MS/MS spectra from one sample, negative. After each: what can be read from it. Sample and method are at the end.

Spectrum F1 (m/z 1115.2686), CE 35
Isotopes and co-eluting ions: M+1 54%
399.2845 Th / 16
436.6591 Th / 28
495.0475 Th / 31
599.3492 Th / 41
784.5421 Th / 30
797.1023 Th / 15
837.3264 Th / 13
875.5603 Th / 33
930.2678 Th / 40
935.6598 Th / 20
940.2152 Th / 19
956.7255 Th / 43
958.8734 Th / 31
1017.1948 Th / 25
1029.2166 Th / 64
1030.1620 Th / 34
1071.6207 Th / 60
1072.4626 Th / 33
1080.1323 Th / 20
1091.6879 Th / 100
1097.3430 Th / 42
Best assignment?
Tentative composition C54H51O26-. Another ion of the same compound would help confirm this. Much of the strong signal is not assigned to this ion. Eluted at 3349 s.

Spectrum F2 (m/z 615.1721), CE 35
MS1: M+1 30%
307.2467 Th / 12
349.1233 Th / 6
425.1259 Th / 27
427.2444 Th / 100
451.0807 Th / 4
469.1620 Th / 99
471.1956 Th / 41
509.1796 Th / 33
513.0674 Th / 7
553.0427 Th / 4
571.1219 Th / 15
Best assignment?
Ion formula C30H31O14-; adduct and structure open. A better scan would help confirm this. Much of the strong signal is not assigned to this ion. Eluted at 3359 s.

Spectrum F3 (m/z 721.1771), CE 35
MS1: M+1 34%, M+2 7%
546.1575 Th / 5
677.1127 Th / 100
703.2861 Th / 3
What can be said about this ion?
Ranked ion formulas (unconfirmed): C36H33O16- 0.78. Top candidate: [M-H]- of C36H34O16. Eluted at 3327 s.

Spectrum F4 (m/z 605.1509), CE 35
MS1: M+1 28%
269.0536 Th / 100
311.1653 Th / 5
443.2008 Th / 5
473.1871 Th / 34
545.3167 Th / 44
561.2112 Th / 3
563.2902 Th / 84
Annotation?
Ion formula C28H29O15-; adduct and structure open. A better scan would help confirm this. Much of the strong signal is not assigned to this ion. Eluted at 3319 s.

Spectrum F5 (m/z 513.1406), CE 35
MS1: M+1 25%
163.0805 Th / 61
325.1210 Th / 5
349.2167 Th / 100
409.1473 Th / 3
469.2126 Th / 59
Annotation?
Ion formula C26H25O11-; adduct and structure open. A better scan would help confirm this. Much of the strong signal is not assigned to this ion. Eluted at 3368 s.

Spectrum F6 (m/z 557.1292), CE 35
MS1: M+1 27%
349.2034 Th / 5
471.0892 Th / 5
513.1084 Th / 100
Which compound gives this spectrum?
Tentative composition C27H25O13-. A better scan would help confirm this. Eluted at 3365 s.

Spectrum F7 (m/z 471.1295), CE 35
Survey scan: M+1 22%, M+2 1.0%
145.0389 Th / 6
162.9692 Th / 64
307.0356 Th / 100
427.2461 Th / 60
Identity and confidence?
Ion formula C24H23O10-; adduct and structure open. A better scan would help confirm this. Much of the strong signal is not assigned to this ion. Eluted at 3371 s.

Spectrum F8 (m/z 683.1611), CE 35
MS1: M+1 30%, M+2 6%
209.0032 Th / 4
300.0984 Th / 5
314.1495 Th / 6
315.1281 Th / 28
329.0760 Th / 38
353.1324 Th / 100 C28H17-
477.1284 Th / 10
491.1612 Th / 4
545.2604 Th / 29
What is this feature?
Tentative composition C33H31O16-. A better scan would help confirm this. Eluted at 3304 s.

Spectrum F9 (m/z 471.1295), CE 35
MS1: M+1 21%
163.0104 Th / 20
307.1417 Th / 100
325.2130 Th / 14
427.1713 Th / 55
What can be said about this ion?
Ion formula C24H23O10-; adduct and structure open. A better scan would help confirm this. Much of the strong signal is not assigned to this ion. Eluted at 3324 s.

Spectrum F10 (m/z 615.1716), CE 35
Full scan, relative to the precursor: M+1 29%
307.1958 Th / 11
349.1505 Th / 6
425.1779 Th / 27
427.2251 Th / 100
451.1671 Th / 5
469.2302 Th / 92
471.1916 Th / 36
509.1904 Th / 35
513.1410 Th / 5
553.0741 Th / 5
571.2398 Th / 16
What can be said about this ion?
Ion formula C30H31O14-; adduct and structure open. A better scan would help confirm this. Much of the strong signal is not assigned to this ion. Eluted at 3337 s.

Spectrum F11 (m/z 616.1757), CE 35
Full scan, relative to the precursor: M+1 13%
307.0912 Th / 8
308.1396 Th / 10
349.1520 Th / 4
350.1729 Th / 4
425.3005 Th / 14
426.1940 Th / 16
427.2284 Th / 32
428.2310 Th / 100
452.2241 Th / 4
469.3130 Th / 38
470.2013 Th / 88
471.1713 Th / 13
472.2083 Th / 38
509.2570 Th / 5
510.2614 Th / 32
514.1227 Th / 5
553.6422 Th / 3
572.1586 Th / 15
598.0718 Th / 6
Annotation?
Tentative composition C30H31O14-. What was isolated is the M+1 isotope of that ion. Eluted at 3363 s.

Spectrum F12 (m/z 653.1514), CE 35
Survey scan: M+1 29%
271.1217 Th / 4
299.1310 Th / 4
300.1457 Th / 11
314.3598 Th / 13
315.0724 Th / 48 C13H15O9-
323.1132 Th / 100 C16H19O7-
329.0674 Th / 49 C17H13O7-
477.2296 Th / 11
509.0870 Th / 9 C29H17O9-
What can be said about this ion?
Ion formula C32H29O15-; adduct and structure open. A better scan would help confirm this. Eluted at 3339 s.
Ranked candidates for C32H30O15 [M-H]-: 0.09 COc1cc(-c2cc(=O)c3c(O)c(OC)c(OC4OC(COC(=O)C=Cc5ccc(O)c(O)c5)C(O)C(O)C4O)cc3o2)ccc1O | 0.08 isorhamnetin 3-O-(6"-O-feruloyl)-glucoside, COc1cc(C=CC(=O)OCC2OC(Oc3c(-c4ccc(O)c(OC)c4)oc4cc(O)cc(O)c4c3=O)C(O)C(O)C2O)ccc1O | 0.07 COc1cc(C=CC(=O)OCC2OC(Oc3cc(O)c4c(=O)c(O)c(-c5ccc(O)c(OC)c5)oc4c3)C(O)C(O)C2O)ccc1O | 0.76 other

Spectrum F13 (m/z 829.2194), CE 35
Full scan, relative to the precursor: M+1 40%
545.1686 Th / 4 C27H29O12-
583.3294 Th / 3
587.2222 Th / 8
652.7259 Th / 14
653.5421 Th / 9
705.6833 Th / 4
706.3264 Th / 24
707.1400 Th / 4
767.1718 Th / 3
785.1549 Th / 100 C36H33O20-
811.0883 Th / 11
What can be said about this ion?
Tentative composition C39H41O20-. Eluted at 3384 s.

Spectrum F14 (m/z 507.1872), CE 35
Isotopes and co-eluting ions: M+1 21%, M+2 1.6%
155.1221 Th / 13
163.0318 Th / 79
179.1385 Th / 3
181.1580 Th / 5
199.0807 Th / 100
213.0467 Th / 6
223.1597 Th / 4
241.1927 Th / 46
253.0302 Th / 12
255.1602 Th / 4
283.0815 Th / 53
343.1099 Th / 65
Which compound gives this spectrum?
Ion formula C25H31O11-; adduct and structure open. A better scan would help confirm this. Much of the strong signal is not assigned to this ion. Eluted at 3293 s.

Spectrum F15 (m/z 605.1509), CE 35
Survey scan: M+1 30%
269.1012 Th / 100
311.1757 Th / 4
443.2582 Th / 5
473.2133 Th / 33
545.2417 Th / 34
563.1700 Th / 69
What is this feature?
Ion formula C28H29O15-; adduct and structure open. A better scan would help confirm this. Much of the strong signal is not assigned to this ion. Eluted at 3293 s.

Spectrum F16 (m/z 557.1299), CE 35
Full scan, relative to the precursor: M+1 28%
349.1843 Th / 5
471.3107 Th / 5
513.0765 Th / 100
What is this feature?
Tentative composition C27H25O13-. A better scan would help confirm this. Much of the strong signal is not assigned to this ion. Eluted at 3343 s.

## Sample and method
Listed for the study as a whole: Petroselinum crispum, blank sample
MS platform: LTQ-FT (Thermo Fisher Scientific)
Run details: cultivar: Paramount; organism: Petroselinum crispum; treatment: greenhouse grown, 34S labeled; tissue: shoot
Title: LC-MS analysis of parsley
Accession: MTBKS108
